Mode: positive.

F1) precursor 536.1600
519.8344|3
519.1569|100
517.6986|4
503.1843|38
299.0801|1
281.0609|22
Likely siloxane background ion. A better scan would help confirm this. RT = 72.7 min

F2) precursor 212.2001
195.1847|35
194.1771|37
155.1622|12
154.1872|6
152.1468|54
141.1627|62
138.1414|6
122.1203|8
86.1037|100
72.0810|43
Tentative composition C13H26NO+. Some main peaks are unassigned, so the spectrum may be mixed. RT = 69.2 min

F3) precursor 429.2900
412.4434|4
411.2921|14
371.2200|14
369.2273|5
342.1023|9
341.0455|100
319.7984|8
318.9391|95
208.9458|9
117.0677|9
Likely siloxane background ion. A better scan would help confirm this. RT = 76.3 min

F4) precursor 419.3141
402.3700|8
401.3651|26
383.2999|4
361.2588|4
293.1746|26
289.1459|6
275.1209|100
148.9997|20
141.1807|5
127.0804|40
Ion formula C26H43O4+; adduct and structure open. A better scan would help confirm this. Some main peaks are unassigned, so the spectrum may be mixed. RT = 70.9 min

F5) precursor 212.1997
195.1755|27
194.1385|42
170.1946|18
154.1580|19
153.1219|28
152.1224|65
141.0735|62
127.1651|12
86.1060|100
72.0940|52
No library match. Formula: undetermined. Low-mass fragments fit 154.1580 C10H20N+. RT = 71.5 min

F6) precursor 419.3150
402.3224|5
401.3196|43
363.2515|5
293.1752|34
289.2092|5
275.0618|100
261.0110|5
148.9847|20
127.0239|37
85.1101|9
Ion formula C26H43O4+; adduct and structure open. A better scan would help confirm this. Some main peaks are unassigned, so the spectrum may be mixed. RT = 72.5 min

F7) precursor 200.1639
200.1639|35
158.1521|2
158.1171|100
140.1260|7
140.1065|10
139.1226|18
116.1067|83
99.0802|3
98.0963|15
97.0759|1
C11H22NO2+; most likely C11H21NO2 as [M+H]+. No structure assigned. RT = 70.2 min.
Assigned peaks: 200.1639: precursor; 158.1171: C8H16NO2+; 140.1065: C8H14NO+; 116.1067: C6H14NO+; 98.0963: C6H12N+

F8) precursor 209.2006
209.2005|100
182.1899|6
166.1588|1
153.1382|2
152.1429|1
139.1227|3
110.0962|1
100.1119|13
C13H25N2+; most likely C13H24N2 as [M+H]+. No structure assigned. RT = 69.7 min.
Assigned peaks: 209.2005: precursor; 182.1899: C12H24N+; 166.1588: C11H20N+; 153.1382: C9H17N2+; 152.1429: C10H18N+; 139.1227: C8H15N2+; 100.1119: C6H14N+

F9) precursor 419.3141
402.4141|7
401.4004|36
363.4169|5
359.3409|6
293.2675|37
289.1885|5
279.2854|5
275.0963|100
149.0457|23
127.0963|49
Tentative composition C26H43O4+. A better scan would help confirm this. Some main peaks are unassigned, so the spectrum may be mixed. RT = 73.8 min

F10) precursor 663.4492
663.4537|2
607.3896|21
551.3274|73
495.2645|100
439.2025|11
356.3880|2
[M+H]+ of C42H63O4P; probably Tris(2,4-di-tert-butylphenyl)phosphate, CC(C)(C)c1ccc(OP(=O)(Oc2ccc(C(C)(C)C)cc2C(C)(C)C)Oc2ccc(C(C)(C)C)cc2C(C)(C)C)c(C(C)(C)C)c1 or a near isomer. RT = 71.3 min.
Ranked candidates for C42H63O4P [M+H]+: Tris(2,4-di-tert-butylphenyl)phosphate, CC(C)(C)c1ccc(OP(=O)(Oc2ccc(C(C)(C)C)cc2C(C)(C)C)Oc2ccc(C(C)(C)C)cc2C(C)(C)C)c(C(C)(C)C)c1: 0.40; tris(3,5-ditert-butylphenyl) phosphate, CC(C)(C)c1cc(OP(=O)(Oc2cc(C(C)(C)C)cc(C(C)(C)C)c2)Oc2cc(C(C)(C)C)cc(C(C)(C)C)c2)cc(C(C)(C)C)c1: 0.04; not listed: 0.56
Assigned peaks: 663.4537: precursor; 607.3896: C38H56O4P+; 551.3274: C34H48O4P+; 495.2645: C30H40O4P+; 439.2025: C26H32O4P+

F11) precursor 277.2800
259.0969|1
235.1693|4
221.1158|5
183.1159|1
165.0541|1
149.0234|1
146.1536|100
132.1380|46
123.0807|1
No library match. Formula: undetermined. RT = 77.5 min

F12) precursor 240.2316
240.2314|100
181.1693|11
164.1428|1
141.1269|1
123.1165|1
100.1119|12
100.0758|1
Tentative composition C15H30NO+. RT = 70.2 min.
Assigned peaks: 240.2314: precursor; 141.1269: C9H17O+; 123.1165: C9H15+; 100.1119: C6H14N+; 100.0758: C5H10NO+

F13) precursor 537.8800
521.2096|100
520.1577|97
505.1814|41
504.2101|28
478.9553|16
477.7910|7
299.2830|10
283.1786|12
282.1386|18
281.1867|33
Likely inorganic or metal-containing ion. A better scan would help confirm this. RT = 76.3 min

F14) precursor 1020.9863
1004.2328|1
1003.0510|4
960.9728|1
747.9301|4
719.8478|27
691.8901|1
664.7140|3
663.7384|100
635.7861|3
Tentative composition C65H130NO6+. RT = 75.0 min.
Assigned peaks: 663.7384: C46H95O+

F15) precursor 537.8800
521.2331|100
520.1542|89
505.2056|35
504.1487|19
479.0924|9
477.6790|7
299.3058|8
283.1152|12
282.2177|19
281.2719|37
Likely inorganic or metal-containing ion. A better scan would help confirm this. RT = 75.3 min

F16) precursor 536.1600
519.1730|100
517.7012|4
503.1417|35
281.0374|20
Likely siloxane background ion. A better scan would help confirm this. RT = 70.5 min

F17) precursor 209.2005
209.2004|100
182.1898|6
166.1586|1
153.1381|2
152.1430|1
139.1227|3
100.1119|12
C13H25N2+; most likely C13H24N2 as [M+H]+. No structure assigned. RT = 70.8 min.
Assigned peaks: 209.2004: precursor; 182.1898: C12H24N+; 166.1586: C11H20N+; 153.1381: C9H17N2+; 152.1430: C10H18N+; 139.1227: C8H15N2+; 100.1119: C6H14N+

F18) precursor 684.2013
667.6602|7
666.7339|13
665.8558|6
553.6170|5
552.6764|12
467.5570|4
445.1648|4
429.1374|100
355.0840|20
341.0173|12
Likely siloxane background ion. A better scan would help confirm this. RT = 76.1 min

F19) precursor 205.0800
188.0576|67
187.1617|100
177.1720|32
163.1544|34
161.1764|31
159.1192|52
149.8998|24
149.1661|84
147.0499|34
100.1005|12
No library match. Formula: undetermined. RT = 76.9 min

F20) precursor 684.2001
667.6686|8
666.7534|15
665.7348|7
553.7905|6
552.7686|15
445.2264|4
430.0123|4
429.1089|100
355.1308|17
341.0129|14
Likely siloxane background ion. A better scan would help confirm this. RT = 74.6 min

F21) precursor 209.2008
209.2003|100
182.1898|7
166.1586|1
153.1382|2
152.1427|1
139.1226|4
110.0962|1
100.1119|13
C13H25N2+; most likely C13H24N2 as [M+H]+. No structure assigned. RT = 73.0 min.
Assigned peaks: 209.2003: precursor; 182.1898: C12H24N+; 166.1586: C11H20N+; 153.1382: C9H17N2+; 152.1427: C10H18N+; 139.1226: C8H15N2+; 110.0962: C7H12N+; 100.1119: C6H14N+

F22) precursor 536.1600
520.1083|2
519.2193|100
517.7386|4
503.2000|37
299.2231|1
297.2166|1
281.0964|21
Likely siloxane background ion. A better scan would help confirm this. RT = 69.3 min

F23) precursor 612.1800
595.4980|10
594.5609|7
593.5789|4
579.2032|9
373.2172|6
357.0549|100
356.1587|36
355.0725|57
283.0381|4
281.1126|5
Likely siloxane background ion. A better scan would help confirm this. RT = 80.1 min

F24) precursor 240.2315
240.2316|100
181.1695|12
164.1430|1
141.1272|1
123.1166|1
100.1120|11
Tentative composition C15H30NO+. RT = 69.0 min

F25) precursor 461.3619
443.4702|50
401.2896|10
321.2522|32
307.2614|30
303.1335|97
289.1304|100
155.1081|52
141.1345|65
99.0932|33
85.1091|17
Ion formula C29H49O4+; adduct and structure open. A better scan would help confirm this. Some main peaks are unassigned, so the spectrum may be mixed. RT = 73.7 min

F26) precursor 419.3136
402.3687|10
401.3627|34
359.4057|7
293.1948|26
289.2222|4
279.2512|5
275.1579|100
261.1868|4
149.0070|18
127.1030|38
Tentative composition C26H43O4+. A better scan would help confirm this. Some main peaks are unassigned, so the spectrum may be mixed. RT = 74.9 min

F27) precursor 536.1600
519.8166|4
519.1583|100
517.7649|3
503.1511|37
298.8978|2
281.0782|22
Likely siloxane background ion. A better scan would help confirm this. RT = 71.5 min

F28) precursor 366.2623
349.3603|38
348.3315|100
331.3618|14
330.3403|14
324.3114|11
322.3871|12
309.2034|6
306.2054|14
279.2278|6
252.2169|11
Tentative composition C21H36NO4+. Some main peaks are unassigned, so the spectrum may be mixed. RT = 75.1 min

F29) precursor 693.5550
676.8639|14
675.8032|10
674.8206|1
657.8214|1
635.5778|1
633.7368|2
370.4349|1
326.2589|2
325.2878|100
Likely the lipid CE 20:5 (C47H74O2, [M+Na]+). A better scan would help confirm this. RT = 71.1 min

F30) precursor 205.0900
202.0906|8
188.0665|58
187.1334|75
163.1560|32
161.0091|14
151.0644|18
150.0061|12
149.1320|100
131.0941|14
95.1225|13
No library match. Formula: undetermined. RT = 74.9 min

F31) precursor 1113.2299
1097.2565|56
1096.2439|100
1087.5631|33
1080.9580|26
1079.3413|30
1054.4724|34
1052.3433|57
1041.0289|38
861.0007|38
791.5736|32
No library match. Formula: undetermined. RT = 77.8 min

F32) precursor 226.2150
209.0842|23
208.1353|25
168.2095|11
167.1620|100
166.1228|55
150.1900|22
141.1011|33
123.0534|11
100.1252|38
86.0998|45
Tentative composition C14H28NO+. A better scan would help confirm this. Some main peaks are unassigned, so the spectrum may be mixed. RT = 71.7 min

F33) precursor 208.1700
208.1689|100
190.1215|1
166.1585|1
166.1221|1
Tentative composition C13H22NO+. RT = 80.4 min.
Assigned peaks: 208.1689: precursor; 166.1585: C11H20N+; 166.1221: C10H16NO+

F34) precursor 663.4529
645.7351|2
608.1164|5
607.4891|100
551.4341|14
Ion formula C42H64O4P+; adduct and structure open. A better scan would help confirm this. Some main peaks are unassigned, so the spectrum may be mixed. RT = 72.3 min

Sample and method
Source: Homo sapiens
Acquired on: LTQ Orbitrap Velos
Study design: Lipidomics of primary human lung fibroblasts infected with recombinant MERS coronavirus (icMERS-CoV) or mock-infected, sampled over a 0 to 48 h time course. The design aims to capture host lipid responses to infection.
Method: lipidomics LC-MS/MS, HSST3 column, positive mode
Material: primary lung fibroblasts
Time: 36 h
Treatment: icMERS-CoV infection
Data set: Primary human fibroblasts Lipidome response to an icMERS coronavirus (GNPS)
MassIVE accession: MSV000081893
